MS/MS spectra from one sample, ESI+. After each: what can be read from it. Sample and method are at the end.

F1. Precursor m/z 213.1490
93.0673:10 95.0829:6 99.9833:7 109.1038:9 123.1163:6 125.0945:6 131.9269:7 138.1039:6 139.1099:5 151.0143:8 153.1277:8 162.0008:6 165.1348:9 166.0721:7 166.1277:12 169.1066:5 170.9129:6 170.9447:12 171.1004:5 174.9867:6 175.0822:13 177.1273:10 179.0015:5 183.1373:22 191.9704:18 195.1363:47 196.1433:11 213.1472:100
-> Composition C12H21O3+; not identified further. Elutes at 147 s.

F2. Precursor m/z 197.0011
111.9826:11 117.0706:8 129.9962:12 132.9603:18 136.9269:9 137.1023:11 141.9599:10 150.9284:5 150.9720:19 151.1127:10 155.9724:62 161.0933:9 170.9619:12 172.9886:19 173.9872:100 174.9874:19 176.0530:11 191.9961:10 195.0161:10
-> Reads as inorganic or metal-containing ion. Estimated probability 0.80. Elutes at 147 s.

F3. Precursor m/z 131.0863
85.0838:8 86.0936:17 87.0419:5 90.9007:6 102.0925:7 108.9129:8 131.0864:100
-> Ion formula probably C10H11+. May be an in-source fragment. Elutes at 161 s.

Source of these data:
Organism: Mus musculus
Instrument: Bruker impact HD (Q-TOF)
Study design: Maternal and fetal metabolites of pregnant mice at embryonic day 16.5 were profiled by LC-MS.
Time: embryonic day 16.5
Project: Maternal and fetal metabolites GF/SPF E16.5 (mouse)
